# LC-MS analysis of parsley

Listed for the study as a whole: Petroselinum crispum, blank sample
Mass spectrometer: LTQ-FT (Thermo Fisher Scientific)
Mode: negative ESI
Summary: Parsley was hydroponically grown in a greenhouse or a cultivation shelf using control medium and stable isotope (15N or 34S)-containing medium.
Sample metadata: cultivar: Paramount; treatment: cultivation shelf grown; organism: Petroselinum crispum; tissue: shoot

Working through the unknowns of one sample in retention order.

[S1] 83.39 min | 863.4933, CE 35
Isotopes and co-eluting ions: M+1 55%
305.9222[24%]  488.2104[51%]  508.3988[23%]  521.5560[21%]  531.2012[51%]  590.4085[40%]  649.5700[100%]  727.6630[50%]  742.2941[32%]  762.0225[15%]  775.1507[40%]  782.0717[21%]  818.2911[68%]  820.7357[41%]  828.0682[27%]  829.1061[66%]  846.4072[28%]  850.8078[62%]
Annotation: Tentative composition C50H71O12-. Another ion of the same compound would help confirm this. Some main peaks are unassigned, so the spectrum may be mixed.

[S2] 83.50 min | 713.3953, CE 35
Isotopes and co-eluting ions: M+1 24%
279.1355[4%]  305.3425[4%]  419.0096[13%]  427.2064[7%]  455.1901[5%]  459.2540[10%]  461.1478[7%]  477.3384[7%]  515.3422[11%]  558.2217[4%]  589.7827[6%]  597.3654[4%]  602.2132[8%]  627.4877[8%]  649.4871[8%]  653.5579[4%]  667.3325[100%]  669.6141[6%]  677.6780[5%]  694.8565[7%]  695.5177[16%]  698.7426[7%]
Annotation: Formula candidates: C46H53N2O5- (score 0.15, explains 39%). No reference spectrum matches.

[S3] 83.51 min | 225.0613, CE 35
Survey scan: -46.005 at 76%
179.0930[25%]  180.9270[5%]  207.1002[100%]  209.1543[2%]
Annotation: Ion formula C7H13O8-; adduct and structure open. A better scan would help confirm this. Some main peaks are unassigned, so the spectrum may be mixed.

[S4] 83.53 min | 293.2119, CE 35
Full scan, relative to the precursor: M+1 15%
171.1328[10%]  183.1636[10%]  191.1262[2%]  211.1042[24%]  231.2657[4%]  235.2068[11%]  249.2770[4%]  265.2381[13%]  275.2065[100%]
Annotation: Ion C18H29O3-, likely [M-H]- of C18H30O3; structure open. Some main peaks are unassigned, so the spectrum may be mixed.

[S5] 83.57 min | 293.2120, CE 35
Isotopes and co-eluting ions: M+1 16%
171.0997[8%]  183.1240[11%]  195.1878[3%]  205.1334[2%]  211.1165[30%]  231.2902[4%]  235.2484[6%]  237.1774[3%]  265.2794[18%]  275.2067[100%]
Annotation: Tentative composition C18H29O3-. A better scan would help confirm this. Some main peaks are unassigned, so the spectrum may be mixed.

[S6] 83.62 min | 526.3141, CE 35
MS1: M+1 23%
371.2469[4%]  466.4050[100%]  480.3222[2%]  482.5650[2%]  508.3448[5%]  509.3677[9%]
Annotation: Tentative composition C24H49NO9P-. A better scan would help confirm this. Some main peaks are unassigned, so the spectrum may be mixed.

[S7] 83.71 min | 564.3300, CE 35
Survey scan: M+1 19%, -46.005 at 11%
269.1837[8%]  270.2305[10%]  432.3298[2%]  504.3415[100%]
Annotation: Tentative composition C27H51NO9P-. A better scan would help confirm this.

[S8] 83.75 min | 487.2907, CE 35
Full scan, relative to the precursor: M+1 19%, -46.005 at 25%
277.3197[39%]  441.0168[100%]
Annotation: Ion formula C25H43O9-; adduct and structure open. A better scan would help confirm this. Some main peaks are unassigned, so the spectrum may be mixed.

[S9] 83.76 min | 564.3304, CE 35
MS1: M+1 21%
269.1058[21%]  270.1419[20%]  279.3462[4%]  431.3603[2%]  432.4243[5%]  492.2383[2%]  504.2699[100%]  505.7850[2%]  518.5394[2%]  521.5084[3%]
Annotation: Tentative composition C27H51NO9P-. A better scan would help confirm this.

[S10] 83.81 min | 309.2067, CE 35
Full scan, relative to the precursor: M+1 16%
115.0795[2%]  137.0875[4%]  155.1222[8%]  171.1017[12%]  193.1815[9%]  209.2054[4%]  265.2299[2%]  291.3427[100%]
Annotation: Tentative composition C18H29O4-. A better scan would help confirm this. Some main peaks are unassigned, so the spectrum may be mixed.

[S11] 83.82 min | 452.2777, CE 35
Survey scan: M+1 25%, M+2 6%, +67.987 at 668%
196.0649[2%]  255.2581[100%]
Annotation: Tentative composition C21H43NO7P-. A better scan would help confirm this.

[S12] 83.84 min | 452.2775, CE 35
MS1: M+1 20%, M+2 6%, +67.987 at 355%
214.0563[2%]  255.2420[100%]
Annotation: Tentative composition C21H43NO7P-. A better scan would help confirm this.

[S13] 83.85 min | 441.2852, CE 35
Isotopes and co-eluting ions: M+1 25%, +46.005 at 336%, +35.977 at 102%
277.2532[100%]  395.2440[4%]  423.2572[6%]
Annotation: Tentative composition C24H41O7-. (p = 0.85).
Ranked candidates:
  Radiclonic acid, CCC(C)CC(C)CC(CO)CC(C)C=C(C)C=C(CC(C)C(=O)O)C(=O)O as [M+HCOO]-, p=0.18
  Ascorbyl stearate, CCCCCCCCCCCCCCCCCC(=O)OCC(O)C1OC(=O)C(O)=C1O as [M-H]-, p=0.05
  not listed, p=0.77

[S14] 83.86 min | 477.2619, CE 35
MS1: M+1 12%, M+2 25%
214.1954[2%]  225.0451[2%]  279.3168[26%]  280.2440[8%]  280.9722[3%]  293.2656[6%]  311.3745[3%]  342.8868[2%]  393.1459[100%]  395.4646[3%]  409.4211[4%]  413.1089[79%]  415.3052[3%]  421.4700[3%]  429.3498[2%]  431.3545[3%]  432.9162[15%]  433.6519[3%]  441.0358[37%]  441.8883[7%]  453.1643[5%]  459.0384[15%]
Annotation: Tentative composition C24H42ClO7-. Another ion of the same compound would help confirm this. Some main peaks are unassigned, so the spectrum may be mixed.

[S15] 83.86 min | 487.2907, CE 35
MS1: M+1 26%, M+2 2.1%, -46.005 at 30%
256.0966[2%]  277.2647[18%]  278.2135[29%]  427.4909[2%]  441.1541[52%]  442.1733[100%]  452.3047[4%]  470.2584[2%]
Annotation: Ion formula C25H43O9-; adduct and structure open. A better scan would help confirm this. Some main peaks are unassigned, so the spectrum may be mixed.

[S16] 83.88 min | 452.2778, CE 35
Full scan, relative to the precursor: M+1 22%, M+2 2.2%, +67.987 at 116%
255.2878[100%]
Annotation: Tentative composition C21H43NO7P-. Some main peaks are unassigned, so the spectrum may be mixed.

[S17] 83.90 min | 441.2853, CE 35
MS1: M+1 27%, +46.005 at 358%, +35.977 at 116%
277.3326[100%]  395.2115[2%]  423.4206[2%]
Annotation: Tentative composition C24H41O7-. A better scan would help confirm this. Some main peaks are unassigned, so the spectrum may be mixed.

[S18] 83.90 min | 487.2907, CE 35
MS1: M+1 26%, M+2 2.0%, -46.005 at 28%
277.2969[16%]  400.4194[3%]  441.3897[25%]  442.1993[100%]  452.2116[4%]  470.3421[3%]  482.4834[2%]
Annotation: Ion formula C25H43O9-; adduct and structure open. A better scan would help confirm this. Some main peaks are unassigned, so the spectrum may be mixed.

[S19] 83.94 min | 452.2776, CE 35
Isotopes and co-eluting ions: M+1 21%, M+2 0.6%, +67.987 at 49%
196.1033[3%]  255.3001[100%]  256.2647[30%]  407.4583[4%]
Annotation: Tentative composition C21H43NO7P-. A better scan would help confirm this.

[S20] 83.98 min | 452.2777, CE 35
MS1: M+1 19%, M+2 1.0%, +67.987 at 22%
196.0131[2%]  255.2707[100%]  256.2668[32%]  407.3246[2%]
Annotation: Tentative composition C21H43NO7P-. A better scan would help confirm this.

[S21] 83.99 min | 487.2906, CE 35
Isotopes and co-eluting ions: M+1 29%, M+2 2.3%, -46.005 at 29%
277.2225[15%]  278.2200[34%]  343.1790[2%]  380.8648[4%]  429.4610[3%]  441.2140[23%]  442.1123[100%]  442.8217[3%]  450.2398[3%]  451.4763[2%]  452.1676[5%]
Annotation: Ion formula C25H43O9-; adduct and structure open. A better scan would help confirm this. Some main peaks are unassigned, so the spectrum may be mixed.

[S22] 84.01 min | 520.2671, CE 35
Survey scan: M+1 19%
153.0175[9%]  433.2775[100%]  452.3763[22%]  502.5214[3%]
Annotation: Ion formula C24H43NO9P-; adduct and structure open. A better scan would help confirm this.
